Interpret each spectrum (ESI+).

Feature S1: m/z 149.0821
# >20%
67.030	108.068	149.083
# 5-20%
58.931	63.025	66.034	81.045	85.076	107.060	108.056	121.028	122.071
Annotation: Likely formula C7H8N4 ([M+H]+, ion C7H9N4+). Estimated probability 0.87. Eluted at 384 s.
Peak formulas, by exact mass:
- 66.034: C4H4N+ (loss of C3H5N3)
- 67.030: C3H3N2+ (loss of C4H6N2)
- 81.045: C4H5N2+ (loss of C3H4N2)
- 107.060: C6H7N2+ (loss of CH2N2)
- 108.056: C5H6N3+ (loss of C2H3N)
- 108.068: C6H8N2+•
- 122.071: C6H8N3+ (loss of HCN)
- 149.083: C7H9N4+ (precursor)
Ranked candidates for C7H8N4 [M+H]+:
- (2,6-dimethylpyrimidin-4-yl)cyanamide, Cc1cc(NC#N)nc(C)n1, p=0.07
- 5,7-dimethyl-[1,2,4]triazolo[1,5-a]pyrimidine, Cc1cc(C)n2ncnc2n1, p=0.07
- 5,7-dimethyl-[1,2,4]triazolo[4,3-c]pyrimidine, Cc1cc2nncn2c(C)n1, p=0.05
- 5,7-Dimethyl-[1,2,4]triazolo[4,3-a]pyrimidine, Cc1cc(C)n2cnnc2n1, p=0.03
- something else, p=0.78

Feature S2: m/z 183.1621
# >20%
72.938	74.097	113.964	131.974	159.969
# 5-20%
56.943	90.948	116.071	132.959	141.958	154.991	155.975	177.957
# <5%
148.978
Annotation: Low-mass fragments fit 74.097 C4H12N+. No confident formula. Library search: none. Eluted at 376 s.

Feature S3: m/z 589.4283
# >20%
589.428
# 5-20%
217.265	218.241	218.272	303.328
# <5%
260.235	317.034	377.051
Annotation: The ion is C30H62NaO9+. Another ion of the same compound would help confirm this. Eluted at 355 s.

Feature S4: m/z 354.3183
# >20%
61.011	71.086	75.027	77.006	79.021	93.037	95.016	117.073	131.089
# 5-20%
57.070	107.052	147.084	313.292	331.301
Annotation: Low-mass fragments fit 71.086 C5H11+. No confident formula. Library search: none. Eluted at 359 s.

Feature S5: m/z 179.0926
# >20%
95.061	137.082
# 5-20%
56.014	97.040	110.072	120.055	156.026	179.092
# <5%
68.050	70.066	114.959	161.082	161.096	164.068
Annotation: Likely formula C8H10N4O ([M+H]+, ion C8H11N4O+). Estimated probability 0.89. Eluted at 374 s.
Peak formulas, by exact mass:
- 56.014: C2H2NO+ (loss of C6H9N3)
- 68.050: C4H6N+ (loss of C4H5N3O)
- 95.061: C5H7N2+ (loss of C3H4N2O)
- 97.040: C4H5N2O+ (loss of C4H6N2)
- 110.072: C5H8N3+ (loss of C3H3NO)
- 120.055: C6H6N3+ (loss of C2H5NO)
- 137.082: C6H9N4+ (loss of C2H2O)
- 161.082: C8H9N4+ (loss of H2O)
- 179.092: C8H11N4O+ (precursor)

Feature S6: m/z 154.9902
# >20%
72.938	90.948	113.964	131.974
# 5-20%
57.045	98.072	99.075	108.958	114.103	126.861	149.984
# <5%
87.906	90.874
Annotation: Likely inorganic or metal-containing ion. Estimated probability 0.80. Eluted at 366 s.

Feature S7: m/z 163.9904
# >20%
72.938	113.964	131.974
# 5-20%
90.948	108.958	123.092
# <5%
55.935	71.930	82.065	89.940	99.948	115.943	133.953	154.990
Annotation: Likely inorganic or metal-containing ion. Estimated probability 0.80. Eluted at 368 s.

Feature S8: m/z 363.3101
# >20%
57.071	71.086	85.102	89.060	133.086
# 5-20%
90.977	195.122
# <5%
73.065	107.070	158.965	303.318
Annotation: Likely 3,6,9,12-Tetraoxatetracosan-1-ol, CCCCCCCCCCCCOCCOCCOCCOCCO or a close isomer (C20H42O5, [M+H]+). Estimated probability 0.90. Eluted at 345 s.
Peak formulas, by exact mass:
- 57.071: C4H9+
- 71.086: C5H11+
- 85.102: C6H13+
- 107.070: C4H11O3+
- 195.122: C8H19O5+ (loss of C12H24)
Ranked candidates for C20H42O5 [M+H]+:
- 3,6,9,12-Tetraoxatetracosan-1-ol, CCCCCCCCCCCCOCCOCCOCCOCCO, p=0.90
- something else, p=0.10

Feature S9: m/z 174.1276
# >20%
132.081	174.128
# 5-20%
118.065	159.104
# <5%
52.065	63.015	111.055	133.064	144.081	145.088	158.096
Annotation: Likely 2,2,4-Trimethyl-1,2-dihydroquinoline, CC1=CC(C)(C)Nc2ccccc21 or a close isomer (C12H15N, [M+H]+). Estimated probability 0.77. Eluted at 396 s.
Peak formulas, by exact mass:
- 118.065: C8H8N+ (loss of C4H8)
- 132.081: C9H10N+ (loss of C3H6)
- 144.081: C10H10N+ (loss of C2H6)
- 145.088: C10H11N+•
- 158.096: C11H12N+ (loss of CH4)
- 159.104: C11H13N+•
- 174.128: C12H16N+ (precursor)
Ranked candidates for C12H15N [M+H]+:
- 2,2,4-Trimethyl-1,2-dihydroquinoline, CC1=CC(C)(C)Nc2ccccc21, p=0.41
- something else, p=0.59

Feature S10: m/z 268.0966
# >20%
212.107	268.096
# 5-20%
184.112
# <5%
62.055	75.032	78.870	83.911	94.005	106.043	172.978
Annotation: Best ion formula, uncertain: C16H14NO3+. Estimated probability 0.88. Eluted at 354 s.
Peak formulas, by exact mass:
- 184.112: C13H14N+ (loss of C3O3)
- 212.107: C14H14NO+ (loss of C2O2)
- 268.096: C16H14NO3+ (precursor)
Ranked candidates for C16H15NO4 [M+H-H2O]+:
- Coumarin 343, O=C(O)c1cc2cc3c4c(c2oc1=O)CCCN4CCC3, p=0.30
- something else, p=0.70

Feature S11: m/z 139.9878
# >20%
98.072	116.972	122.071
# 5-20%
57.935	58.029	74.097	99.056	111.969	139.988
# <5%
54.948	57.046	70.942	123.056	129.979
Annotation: No confident formula. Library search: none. Eluted at 373 s.

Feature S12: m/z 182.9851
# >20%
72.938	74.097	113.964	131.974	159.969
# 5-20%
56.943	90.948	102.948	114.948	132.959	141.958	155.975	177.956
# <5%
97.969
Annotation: Likely inorganic or metal-containing ion. Estimated probability 0.80. Eluted at 368 s.

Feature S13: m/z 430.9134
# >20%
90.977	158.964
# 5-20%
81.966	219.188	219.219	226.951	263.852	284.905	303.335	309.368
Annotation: Probably not a sample metabolite as such: salt cluster ion, C6H6O12Na7+. Estimated probability 0.84. Eluted at 394 s.

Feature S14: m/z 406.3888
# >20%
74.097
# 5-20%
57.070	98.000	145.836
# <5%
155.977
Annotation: Low-mass fragments fit 74.097 C4H12N+, 57.070 C4H9+. No confident formula. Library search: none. Eluted at 353 s.

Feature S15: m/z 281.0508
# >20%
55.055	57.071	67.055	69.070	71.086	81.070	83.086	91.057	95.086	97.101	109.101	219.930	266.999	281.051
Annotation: Low-mass fragments fit 67.055 C5H7+. No confident formula. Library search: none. Eluted at 345 s.

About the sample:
Mass spectrometer: Q Exactive HF
This injection: run type: pooled QC
Title: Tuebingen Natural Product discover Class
